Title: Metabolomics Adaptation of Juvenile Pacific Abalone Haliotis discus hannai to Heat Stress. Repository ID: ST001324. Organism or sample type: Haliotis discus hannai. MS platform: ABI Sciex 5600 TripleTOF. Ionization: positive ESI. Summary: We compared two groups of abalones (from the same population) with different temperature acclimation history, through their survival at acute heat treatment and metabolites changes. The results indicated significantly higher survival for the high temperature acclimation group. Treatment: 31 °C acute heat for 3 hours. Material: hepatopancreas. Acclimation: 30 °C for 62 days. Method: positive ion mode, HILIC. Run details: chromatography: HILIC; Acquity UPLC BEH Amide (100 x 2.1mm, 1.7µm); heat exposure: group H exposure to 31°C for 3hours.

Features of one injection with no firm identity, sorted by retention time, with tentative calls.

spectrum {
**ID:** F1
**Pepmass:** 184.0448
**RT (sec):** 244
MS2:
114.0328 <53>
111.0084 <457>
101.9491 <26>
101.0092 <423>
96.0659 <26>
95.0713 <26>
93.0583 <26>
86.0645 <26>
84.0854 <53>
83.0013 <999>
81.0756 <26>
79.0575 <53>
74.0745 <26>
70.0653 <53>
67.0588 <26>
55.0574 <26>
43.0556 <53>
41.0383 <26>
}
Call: Fragments with one fitting formula: 70.0653 C4H8N+, 43.0556 C3H7+.

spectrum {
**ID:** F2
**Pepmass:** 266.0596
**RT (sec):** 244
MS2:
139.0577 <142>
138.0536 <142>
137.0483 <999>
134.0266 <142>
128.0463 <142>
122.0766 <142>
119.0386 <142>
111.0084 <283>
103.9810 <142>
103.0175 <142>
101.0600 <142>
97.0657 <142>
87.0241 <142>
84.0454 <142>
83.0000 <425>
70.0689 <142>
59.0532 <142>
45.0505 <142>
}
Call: Fragments with one fitting formula: 84.0454 C4H6NO+. The spectrum may be mixed.

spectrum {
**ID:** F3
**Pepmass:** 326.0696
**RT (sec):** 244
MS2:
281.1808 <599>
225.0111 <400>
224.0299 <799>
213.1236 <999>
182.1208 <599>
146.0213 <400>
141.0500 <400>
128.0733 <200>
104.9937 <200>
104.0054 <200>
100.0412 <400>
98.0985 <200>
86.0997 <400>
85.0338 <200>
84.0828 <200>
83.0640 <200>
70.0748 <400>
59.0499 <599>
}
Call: Fragments with one fitting formula: 100.0412 C4H6NO2+, 98.0985 C6H12N+, 84.0828 C5H10N+, 59.0499 C3H7O+. Possible markers: 84.0828 (lysine or pipecolate immonium). The spectrum may be mixed.

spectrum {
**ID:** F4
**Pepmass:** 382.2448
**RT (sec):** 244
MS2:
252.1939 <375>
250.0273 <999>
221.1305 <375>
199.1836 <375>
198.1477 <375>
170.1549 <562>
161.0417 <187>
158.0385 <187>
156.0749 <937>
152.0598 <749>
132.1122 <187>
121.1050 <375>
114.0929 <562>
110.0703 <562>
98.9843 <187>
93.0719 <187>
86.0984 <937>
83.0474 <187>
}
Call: Fragments with one fitting formula: 93.0719 C7H9+, 86.0984 C5H12N+. Possible markers: 86.0984 (leucine or isoleucine immonium).

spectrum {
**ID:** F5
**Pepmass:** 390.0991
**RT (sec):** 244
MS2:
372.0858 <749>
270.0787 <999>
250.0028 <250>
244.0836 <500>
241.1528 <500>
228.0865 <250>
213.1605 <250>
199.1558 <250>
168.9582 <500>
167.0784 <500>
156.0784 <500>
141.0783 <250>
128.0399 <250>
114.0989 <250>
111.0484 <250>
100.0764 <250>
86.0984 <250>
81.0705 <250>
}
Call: Fragments with one fitting formula: 86.0984 C5H12N+, 81.0705 C6H9+. Possible markers: 86.0984 (leucine or isoleucine immonium).

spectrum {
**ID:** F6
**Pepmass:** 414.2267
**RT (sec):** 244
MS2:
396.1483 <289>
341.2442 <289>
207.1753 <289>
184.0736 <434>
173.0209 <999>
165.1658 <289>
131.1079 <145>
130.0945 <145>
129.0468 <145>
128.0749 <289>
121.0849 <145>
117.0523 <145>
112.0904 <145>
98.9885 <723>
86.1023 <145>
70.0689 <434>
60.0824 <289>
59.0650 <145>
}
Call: Fragments with one fitting formula: 165.1658 C12H21+, 60.0824 C3H10N+.

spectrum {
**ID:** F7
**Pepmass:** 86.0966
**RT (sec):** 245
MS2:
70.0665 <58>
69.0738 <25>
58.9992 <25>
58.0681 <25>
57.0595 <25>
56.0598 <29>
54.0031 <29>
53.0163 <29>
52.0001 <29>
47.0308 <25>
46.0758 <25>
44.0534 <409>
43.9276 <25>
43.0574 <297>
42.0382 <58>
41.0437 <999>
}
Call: Best ion formula, uncertain: C5H12N+. Possibly formed in the source. Some main peaks are unassigned, so the spectrum may be mixed.

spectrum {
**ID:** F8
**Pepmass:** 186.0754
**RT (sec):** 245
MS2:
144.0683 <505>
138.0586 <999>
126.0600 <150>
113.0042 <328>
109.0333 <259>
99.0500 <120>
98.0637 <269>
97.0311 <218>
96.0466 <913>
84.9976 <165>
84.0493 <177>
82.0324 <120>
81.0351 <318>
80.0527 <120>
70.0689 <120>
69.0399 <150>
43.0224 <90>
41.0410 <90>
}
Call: Ion formula C8H12NO4+; adduct and structure open. This ion alone may not settle the call. Some main peaks are unassigned, so the spectrum may be mixed.
